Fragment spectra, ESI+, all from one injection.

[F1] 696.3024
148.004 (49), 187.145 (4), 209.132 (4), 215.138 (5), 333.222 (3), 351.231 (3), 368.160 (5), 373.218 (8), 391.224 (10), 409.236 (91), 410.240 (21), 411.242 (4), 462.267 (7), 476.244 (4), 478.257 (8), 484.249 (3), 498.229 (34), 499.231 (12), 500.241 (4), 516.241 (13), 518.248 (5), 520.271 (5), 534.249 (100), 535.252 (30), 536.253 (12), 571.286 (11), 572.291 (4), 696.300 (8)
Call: Main product ions: 571.286 C30H44NaO9+, 534.249 C26H41NNaO7S+, 409.236 C24H34NaO4+, 148.004 C2H7NNaO3S+. Best ion formula, uncertain: C32H51NNaO12S+. RT = 244 s.
Chance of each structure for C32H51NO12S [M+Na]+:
  CC(CCC(=O)NCCS(=O)(=O)O)C1CCC2C3C(O)CC4=CC(=O)CCC4(C)C3CC(OC3OC(CO)C(O)C(O)C3O)C12C (in silico): 12%
  CC(CCC(=O)NCCS(=O)(=O)O)C1CCC2C3C(OC4OC(CO)C(O)C(O)C4O)CC4=CC(=O)CCC4(C)C3CC(O)C12C (in silico): 3%
  none of these: 85%

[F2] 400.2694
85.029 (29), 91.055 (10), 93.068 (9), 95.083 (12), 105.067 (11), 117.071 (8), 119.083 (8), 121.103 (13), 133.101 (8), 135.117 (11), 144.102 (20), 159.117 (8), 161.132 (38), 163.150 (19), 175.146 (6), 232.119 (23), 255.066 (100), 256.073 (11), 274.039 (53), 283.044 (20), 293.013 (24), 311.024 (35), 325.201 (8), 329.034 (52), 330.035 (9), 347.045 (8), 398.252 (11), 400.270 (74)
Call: The ion is C21H38NO6+. A better scan would help confirm this. Much of the strong signal is not assigned to this ion. RT = 244 s

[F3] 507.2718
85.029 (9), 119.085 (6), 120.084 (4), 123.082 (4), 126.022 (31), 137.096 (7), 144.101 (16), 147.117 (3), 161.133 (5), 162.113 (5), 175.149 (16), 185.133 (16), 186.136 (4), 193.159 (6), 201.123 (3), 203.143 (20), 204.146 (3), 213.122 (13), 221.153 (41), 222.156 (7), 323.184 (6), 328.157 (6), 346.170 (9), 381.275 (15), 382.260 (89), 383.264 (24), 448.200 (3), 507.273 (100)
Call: Assigned ions: 382.260 C21H36NO5+, 221.153 C14H21O2+, 126.022 C2H8NO3S+. Best ion formula, uncertain: C23H43N2O8S+. RT = 246 s.
Chance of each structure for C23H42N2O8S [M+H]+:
  C[N+](C)(C)CC(CC(=O)[O-])OC(=O)CCCCCCCC=CCCCC(=O)NCCS(=O)(=O)O (in silico): 19%
  none of these: 81%

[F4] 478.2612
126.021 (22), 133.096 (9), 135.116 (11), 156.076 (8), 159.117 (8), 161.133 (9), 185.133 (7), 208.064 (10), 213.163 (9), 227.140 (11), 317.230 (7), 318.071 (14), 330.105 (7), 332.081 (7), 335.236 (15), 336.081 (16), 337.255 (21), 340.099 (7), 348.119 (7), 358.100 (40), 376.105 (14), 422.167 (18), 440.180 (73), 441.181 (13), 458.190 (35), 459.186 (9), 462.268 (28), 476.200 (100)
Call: Best ion formula, uncertain: C26H40NO5S+. A better scan would help confirm this. Much of the strong signal is not assigned to this ion. RT = 249 s

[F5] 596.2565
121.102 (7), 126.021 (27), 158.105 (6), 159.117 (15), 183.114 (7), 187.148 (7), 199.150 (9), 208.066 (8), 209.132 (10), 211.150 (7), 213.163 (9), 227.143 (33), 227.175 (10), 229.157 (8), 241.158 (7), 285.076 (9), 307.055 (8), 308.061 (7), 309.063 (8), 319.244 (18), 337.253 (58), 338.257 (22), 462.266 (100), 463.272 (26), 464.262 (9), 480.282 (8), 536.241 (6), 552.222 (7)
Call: Assigned ions: 337.253 C24H33O+, 241.158 C17H21O+, 227.143 C16H19O+, 209.132 C16H17+, 159.117 C12H15+, 126.021 C2H8NO3S+. [M+H]+ of C26H45NO10S2; a weak lead is 3-Sulfocholyltaurine, CC(CCC(=O)NCCS(=O)(=O)O)C1CCC2C3C(O)CC4CC(OS(=O)(=O)O)CCC4(C)C3CC(O)C12C or something close to it. Class: Steroids and steroid derivatives. RT = 250 s.
Chance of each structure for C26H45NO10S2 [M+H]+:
  3-Sulfocholyltaurine, CC(CCC(=O)NCCS(=O)(=O)O)C1CCC2C3C(O)CC4CC(OS(=O)(=O)O)CCC4(C)C3CC(O)C12C: 40%
  CC(CCC(=O)NCCS(=O)(=O)O)C1CCC2C3C(OS(=O)(=O)O)CC4CC(O)CCC4(C)C3CC(O)C12C: 13%
  CC(CCC(=O)NCCS(=O)(=O)O)C1CCC2C3C(OS(=O)(=O)O)C(O)C4CC(O)CCC4(C)C3CCC12C: 6%
  none of these: 41%

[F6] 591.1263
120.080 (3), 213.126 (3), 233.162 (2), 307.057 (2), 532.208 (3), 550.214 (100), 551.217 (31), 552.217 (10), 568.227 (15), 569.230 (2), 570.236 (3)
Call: Best ion formula, uncertain: C32H24NaO10+. Much of the strong signal is not assigned to this ion. RT = 252 s

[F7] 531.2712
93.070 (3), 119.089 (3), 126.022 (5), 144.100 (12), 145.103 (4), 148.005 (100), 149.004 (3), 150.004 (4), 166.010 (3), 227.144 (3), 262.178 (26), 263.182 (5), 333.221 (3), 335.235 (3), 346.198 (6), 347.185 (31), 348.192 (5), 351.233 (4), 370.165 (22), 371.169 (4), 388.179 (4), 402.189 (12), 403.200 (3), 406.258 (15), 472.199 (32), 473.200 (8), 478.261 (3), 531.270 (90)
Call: Main product ions: 472.199 C20H35NNaO8S+, 347.185 C20H27O5+, 148.005 C2H7NNaO3S+. Likely formula C23H44N2O8S ([M+Na]+, ion C23H44N2NaO8S+). RT = 256 s.
Chance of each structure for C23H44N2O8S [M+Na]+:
  C[N+](C)(C)CC(CC(=O)[O-])OC(=O)CCCCCCCCCCCCC(=O)NCCS(=O)(=O)O (in silico): 20%
  none of these: 80%

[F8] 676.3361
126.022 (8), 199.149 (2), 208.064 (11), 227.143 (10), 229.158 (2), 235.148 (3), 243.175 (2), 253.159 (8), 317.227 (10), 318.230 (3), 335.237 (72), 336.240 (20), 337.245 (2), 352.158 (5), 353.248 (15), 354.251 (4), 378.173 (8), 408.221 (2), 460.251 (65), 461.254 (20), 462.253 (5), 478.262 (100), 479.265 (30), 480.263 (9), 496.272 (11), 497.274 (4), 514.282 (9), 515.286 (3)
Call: Main product ions: 496.272 C26H42NO6S+, 478.262 C26H40NO5S+, 353.248 C24H33O2+, 335.237 C24H31O+, 227.143 C16H19O+, 208.064 C7H14NO4S+. Likely formula C32H53NO12S ([M+H]+, ion C32H54NO12S+). Class: Steroids and steroid derivatives. RT = 258 s

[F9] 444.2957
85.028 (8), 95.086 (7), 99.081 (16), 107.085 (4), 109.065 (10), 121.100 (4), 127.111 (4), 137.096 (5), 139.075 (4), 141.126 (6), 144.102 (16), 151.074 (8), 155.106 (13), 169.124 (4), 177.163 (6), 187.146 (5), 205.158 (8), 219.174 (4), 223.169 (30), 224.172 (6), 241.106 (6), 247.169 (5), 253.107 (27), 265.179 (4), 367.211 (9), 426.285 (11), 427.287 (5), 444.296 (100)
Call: Assigned ions: 223.169 C14H23O2+, 144.102 C7H14NO2+. Best ion formula, uncertain: C23H42NO7+. RT = 258 s

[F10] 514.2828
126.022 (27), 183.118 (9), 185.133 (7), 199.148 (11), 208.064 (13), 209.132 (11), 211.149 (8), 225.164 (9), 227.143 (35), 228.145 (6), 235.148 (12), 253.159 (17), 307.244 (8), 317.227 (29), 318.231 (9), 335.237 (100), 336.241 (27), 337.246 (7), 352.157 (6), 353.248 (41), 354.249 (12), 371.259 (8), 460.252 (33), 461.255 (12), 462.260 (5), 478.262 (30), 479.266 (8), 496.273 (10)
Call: Fragment formulas: 353.248 C24H33O2+, 335.237 C24H31O+, 227.143 C16H19O+. Likely 7-oxo-taurodeoxycholate, CC(CCC(=O)NCCS(=O)(=O)O)C1CCC2C3C(=O)CC4CC(O)CCC4(C)C3CC(O)C12C (C26H43NO7S, [M+H]+). Class: Steroids and steroid derivatives. RT = 259 s.
Chance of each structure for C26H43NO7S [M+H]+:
  7-oxo-taurodeoxycholate, CC(CCC(=O)NCCS(=O)(=O)O)C1CCC2C3C(=O)CC4CC(O)CCC4(C)C3CC(O)C12C: 70%
  none of these: 30%

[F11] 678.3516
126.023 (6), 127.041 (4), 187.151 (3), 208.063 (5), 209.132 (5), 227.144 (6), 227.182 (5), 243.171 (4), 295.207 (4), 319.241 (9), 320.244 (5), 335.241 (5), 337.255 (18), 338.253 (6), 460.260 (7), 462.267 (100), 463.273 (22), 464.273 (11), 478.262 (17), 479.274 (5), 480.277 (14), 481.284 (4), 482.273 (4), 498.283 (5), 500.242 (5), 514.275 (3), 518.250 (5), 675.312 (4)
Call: The ion is C32H56NO12S+. RT = 263 s

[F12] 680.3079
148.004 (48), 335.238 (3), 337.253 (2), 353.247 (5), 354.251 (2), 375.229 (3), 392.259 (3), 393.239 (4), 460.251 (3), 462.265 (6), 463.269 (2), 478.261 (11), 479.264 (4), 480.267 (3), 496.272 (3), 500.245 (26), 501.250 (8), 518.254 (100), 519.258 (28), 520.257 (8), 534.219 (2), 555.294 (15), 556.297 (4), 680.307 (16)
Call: Best ion formula, uncertain: C32H51NNaO11S+. RT = 265 s

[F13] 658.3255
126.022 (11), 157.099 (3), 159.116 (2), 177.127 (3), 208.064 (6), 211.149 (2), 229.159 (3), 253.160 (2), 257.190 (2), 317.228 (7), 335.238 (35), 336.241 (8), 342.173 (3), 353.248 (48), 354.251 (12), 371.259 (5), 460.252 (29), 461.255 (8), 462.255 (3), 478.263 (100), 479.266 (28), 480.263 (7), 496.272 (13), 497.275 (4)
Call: Main product ions: 478.263 C26H40NO5S+, 353.248 C24H33O2+. Likely formula C32H51NO11S ([M+H]+, ion C32H52NO11S+). Class: Steroids and steroid derivatives. RT = 265 s.
Chance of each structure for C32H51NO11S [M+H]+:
  CC(CCC(=O)NCCS(=O)(=O)O)C1CCC2C3C(OC4OC(CO)C(O)C(O)C4O)CC4=CC(=O)CCC4(C)C3CCC12C (in silico): 15%
  none of these: 85%

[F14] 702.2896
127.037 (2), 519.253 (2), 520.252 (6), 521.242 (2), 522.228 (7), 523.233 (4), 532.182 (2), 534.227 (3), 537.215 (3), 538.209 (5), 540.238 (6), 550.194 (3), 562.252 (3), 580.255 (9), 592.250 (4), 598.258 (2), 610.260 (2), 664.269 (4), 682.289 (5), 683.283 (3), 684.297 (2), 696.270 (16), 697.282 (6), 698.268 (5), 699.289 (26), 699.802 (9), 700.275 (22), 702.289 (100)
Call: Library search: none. No confident formula. Losses from the precursor: C6H10O5 to 540.238, C6H12O6 to 522.228. RT = 265 s

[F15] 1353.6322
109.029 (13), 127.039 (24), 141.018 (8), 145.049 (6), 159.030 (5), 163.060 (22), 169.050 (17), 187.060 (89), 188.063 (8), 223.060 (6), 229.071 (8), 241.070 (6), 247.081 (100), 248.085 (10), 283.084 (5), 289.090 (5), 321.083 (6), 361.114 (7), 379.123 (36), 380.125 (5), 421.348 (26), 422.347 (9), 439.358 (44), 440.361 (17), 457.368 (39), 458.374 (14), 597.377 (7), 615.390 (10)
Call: Fragments: 439.358 C30H47O2+, 247.081 C10H15O7+, 187.060 C8H11O5+. Best ion formula, uncertain: C63H101O31+. Class: Organooxygen compounds. RT = 266 s

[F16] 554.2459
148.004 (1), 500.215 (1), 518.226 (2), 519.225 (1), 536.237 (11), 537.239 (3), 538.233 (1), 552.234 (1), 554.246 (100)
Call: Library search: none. No confident formula. Losses from the precursor: H2O to 536.237, 2 H2O to 518.226, 3 H2O to 500.215. RT = 274 s

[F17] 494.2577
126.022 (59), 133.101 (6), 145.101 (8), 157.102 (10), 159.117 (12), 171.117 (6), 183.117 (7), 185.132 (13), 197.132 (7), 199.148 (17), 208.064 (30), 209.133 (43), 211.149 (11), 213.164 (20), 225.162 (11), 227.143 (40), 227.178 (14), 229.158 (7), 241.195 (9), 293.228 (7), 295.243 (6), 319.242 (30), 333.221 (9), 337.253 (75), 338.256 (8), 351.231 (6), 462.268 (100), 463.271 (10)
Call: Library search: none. No confident formula. Low-mass fragments fit 171.117 C13H15+, 159.117 C12H15+, 157.102 C12H13+, 145.101 C11H13+, 133.101 C10H13+. RT = 275 s

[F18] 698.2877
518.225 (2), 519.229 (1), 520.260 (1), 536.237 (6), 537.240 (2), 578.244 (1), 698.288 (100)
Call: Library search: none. Formula candidates: C30H52NO13S2+ (score 0.73, explains 100%). Losses from the precursor: C6H10O5 to 536.237, C6H12O6 to 518.225. RT = 280 s

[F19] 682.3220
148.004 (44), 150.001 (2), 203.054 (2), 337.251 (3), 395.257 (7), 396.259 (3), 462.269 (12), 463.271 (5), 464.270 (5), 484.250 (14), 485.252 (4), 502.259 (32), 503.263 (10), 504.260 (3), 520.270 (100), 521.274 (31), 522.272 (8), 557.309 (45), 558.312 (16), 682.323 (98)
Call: Likely formula C32H53NO11S ([M+Na]+, ion C32H53NNaO11S+). Class: Steroids and steroid derivatives. RT = 281 s.
Chance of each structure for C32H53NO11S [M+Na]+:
  CC(CCC(=O)NCCS(=O)(=O)O)C1CCC2C3C(=O)CC4CC(OC5OC(CO)C(O)C(O)C5O)CCC4(C)C3CCC12C (in silico): 14%
  CC(CCC(=O)NCCS(=O)(=O)O)C1CCC2C3C(OC4OC(CO)C(O)C(O)C4O)CC4CC(=O)CCC4(C)C3CCC12C (in silico): 4%
  none of these: 82%

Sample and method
Organism: Acinonyx jubatus
Instrument: maXis
This injection: treatment: beef-only diet; extract: 50% methanol; method: C18 UHPLC, maXis Q-TOF, positive mode; material: feces
Title: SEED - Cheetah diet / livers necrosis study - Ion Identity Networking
